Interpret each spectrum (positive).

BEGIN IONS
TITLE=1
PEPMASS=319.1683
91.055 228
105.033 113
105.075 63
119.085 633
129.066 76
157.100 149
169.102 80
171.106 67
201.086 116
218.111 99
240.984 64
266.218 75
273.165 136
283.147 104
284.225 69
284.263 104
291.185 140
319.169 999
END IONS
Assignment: Ion formula probably C22H23O2+. Retention time: 50 s.
Peak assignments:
  91.055: C7H7+
  105.033: C7H5O+
  119.085: C9H11+
  157.100: C12H13+
  169.102: C13H13+
  273.165: C21H21+ (loss of CH2O2)
  283.147: C22H19+ (loss of 2 H2O)
  319.169: C22H23O2+ precursor

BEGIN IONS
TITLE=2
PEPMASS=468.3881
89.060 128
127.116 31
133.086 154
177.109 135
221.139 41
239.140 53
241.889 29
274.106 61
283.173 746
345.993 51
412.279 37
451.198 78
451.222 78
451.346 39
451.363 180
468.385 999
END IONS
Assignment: Neutral losses: NH3 to 451.363. Small ions: 89.060 C4H9O2+. Commonly read as 89.060 (polyethylene glycol unit), though other structures fit. Retention time: 7 s.

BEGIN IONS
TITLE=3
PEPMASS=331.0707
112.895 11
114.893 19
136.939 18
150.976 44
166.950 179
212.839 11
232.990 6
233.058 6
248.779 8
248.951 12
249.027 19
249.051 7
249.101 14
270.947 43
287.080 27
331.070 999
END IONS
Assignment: Likely inorganic or metal-containing ion. Retention time: 25 s.

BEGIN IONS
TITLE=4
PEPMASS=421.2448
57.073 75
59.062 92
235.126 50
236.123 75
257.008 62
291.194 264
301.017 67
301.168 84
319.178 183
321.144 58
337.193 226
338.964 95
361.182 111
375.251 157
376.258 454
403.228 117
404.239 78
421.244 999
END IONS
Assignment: Ion formula probably C21H33N4O5+. Another ion of the same compound would help confirm this. Retention time: 51 s.

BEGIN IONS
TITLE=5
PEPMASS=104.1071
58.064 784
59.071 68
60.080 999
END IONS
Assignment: Tentative formulas, best first: C5H14NO+, score 0.35. Small ions: 60.080 C3H10N+, 58.064 C3H8N+. Retention time: 21 s.

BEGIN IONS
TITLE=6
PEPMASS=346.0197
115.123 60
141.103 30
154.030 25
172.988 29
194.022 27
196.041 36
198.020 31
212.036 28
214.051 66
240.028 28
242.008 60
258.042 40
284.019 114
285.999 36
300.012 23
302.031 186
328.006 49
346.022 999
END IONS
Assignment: Likely metal adduct ion. Retention time: 32 s.

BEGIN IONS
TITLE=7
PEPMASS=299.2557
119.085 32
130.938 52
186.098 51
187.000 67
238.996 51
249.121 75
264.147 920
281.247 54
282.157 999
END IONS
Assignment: Ion formula probably C18H35O3+. This scan alone may not settle the call. Much of the strong signal is not assigned to this ion. Retention time: 50 s.

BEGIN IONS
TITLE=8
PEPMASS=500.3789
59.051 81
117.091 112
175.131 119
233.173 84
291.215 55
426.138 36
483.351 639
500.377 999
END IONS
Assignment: Tentatively PPG (8), CC(O)COC(C)COC(C)COC(C)COC(C)COC(C)COC(C)COC(C)CO (C24H50O9, [M+NH4]+). Class: Organooxygen compounds. This scan alone may not settle the call. Retention time: 33 s.
Peak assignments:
  117.091: C6H13O2+
  483.351: C24H51O9+ (loss of NH3)
  500.377: C24H54NO9+ precursor
Ranked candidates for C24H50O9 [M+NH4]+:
  PPG (8), CC(O)COC(C)COC(C)COC(C)COC(C)COC(C)COC(C)COC(C)CO: 0.65
  CC(O)COC(C)COC(C)COC(C)COCC(C)OCC(C)OCC(C)OCC(C)O: 0.06
  OCCCOCCCOCCCOCCCOCCCOCCCOCCCOCCCO: 0.04
  something else: 0.25

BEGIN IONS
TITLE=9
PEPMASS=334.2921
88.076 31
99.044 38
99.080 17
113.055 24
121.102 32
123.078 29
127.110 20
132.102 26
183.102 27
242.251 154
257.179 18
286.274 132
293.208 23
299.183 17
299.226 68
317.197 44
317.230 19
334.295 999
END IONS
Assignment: Small ions: 132.102 C6H14NO2+, 121.102 C9H13+, 88.076 C4H10NO+. Retention time: 47 s.

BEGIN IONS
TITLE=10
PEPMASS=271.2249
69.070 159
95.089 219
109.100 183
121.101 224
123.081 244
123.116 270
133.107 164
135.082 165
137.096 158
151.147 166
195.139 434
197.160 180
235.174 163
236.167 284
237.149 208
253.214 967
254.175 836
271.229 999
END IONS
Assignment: Ion formula probably C16H31O3+. This scan alone may not settle the call. Retention time: 37 s.

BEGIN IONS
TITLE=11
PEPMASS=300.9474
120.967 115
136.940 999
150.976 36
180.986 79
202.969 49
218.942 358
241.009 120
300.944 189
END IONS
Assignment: Likely inorganic or metal-containing ion. Retention time: 27 s.

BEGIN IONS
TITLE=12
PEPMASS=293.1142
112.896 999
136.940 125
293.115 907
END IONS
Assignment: Likely inorganic or metal-containing ion. Retention time: 24 s.

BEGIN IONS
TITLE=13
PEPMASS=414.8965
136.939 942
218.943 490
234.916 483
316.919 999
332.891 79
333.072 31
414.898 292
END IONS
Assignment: Likely inorganic or metal-containing ion. Retention time: 25 s.

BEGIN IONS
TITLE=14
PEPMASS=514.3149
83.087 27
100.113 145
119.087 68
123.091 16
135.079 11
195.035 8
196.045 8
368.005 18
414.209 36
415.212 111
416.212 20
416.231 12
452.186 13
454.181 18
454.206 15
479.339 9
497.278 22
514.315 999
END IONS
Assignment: Small ions: 123.091 C7H11N2+, 100.113 C6H14N+. Retention time: 44 s.

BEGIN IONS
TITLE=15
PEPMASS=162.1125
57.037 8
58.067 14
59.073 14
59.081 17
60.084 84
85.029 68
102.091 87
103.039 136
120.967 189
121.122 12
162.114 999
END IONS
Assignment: The ion is C7H16NO3+. Class: Organonitrogen compounds. Retention time: 21 s.
Peak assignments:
  85.029: C4H5O2+ (loss of C3H11NO)
  102.091: C5H12NO+ (loss of C2H4O2)
  103.039: C4H7O3+ (loss of C3H9N)
  162.114: C7H16NO3+ precursor

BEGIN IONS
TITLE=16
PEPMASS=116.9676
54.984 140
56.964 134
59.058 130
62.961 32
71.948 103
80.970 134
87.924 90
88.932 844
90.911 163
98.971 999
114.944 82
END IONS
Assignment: Likely inorganic or metal-containing ion. Retention time: 10 s.

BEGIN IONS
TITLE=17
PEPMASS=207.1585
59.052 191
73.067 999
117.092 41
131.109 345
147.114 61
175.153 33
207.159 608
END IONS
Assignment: Ion formula probably C10H23O4+. This scan alone may not settle the call. Much of the strong signal is not assigned to this ion. Retention time: 29 s.

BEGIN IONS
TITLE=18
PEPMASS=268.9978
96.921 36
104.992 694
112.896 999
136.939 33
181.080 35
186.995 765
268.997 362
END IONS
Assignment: Reads as salt cluster ion (C6H9O6Na4+). Retention time: 24 s.

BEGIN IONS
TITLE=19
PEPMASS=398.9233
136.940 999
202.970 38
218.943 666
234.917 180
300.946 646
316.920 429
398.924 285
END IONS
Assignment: Likely inorganic or metal-containing ion. Retention time: 25 s.

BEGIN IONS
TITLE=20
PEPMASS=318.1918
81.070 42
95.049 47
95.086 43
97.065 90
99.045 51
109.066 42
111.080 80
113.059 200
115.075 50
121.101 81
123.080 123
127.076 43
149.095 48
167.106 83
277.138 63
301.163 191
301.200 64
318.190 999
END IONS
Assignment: Tentative formulas, best first: C15H28NO6+, score 0.49. Small ions: 127.076 C7H11O2+, 121.101 C9H13+, 109.066 C7H9O+, 99.045 C5H7O2+, 95.086 C7H11+, 95.049 C6H7O+, 81.070 C6H9+. Retention time: 29 s.

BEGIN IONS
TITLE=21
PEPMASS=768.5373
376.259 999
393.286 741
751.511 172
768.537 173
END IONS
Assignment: Ion formula probably C42H70N7O6+. Another ion of the same compound would help confirm this. Retention time: 35 s.
Peak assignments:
  376.259: C21H34N3O3+
  393.286: C21H37N4O3+
  751.511: C42H67N6O6+ (loss of NH3)
  768.537: C42H70N7O6+ precursor

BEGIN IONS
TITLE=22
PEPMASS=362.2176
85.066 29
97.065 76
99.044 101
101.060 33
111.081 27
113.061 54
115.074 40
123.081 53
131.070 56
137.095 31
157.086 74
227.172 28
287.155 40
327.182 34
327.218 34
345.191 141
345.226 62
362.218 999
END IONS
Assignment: Ion formula probably C17H32NO7+. The call may need more than this one scan. Retention time: 30 s.
Peak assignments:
  97.065: C6H9O+
  99.044: C5H7O2+
  101.060: C5H9O2+
  111.081: C7H11O+
  115.074: C6H11O2+
  123.081: C8H11O+
  131.070: C6H11O3+
  137.095: C9H13O+
  157.086: C8H13O3+
  327.182: C17H27O6+ (loss of H2O + NH3)
  345.191: C17H29O7+ (loss of NH3)
  362.218: C17H32NO7+ precursor

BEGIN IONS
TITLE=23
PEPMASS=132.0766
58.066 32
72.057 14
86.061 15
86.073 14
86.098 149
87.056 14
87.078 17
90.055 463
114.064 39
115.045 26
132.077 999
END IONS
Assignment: [M+H]+ of C4H9N3O2, probably Creatine, CN(CC(=O)O)C(=N)N. Retention time: 21 s.
Peak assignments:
  90.055: C3H8NO2+ (loss of CH2N2)
  132.077: C4H10N3O2+ precursor
Ranked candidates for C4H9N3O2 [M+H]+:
  Creatine, CN(CC(=O)O)C(=N)N: 0.87
  something else: 0.13

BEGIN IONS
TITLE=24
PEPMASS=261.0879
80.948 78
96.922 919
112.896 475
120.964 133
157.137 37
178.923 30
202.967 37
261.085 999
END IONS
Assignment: Likely inorganic or metal-containing ion. Retention time: 22 s.

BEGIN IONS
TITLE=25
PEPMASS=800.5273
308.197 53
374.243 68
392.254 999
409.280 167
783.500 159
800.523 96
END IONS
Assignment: Ion formula probably C42H70N7O8+. Another ion of the same compound would help confirm this. Retention time: 49 s.
Peak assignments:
  308.197: C16H26N3O3+
  374.243: C21H32N3O3+
  783.500: C42H67N6O8+ (loss of NH3)
  800.523: C42H70N7O8+ precursor

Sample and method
Organism or sample type: Mus musculus
Health: diabetic
Method: positive ion mode
Material: Plasma
Genotype: db/db diabetic
Project: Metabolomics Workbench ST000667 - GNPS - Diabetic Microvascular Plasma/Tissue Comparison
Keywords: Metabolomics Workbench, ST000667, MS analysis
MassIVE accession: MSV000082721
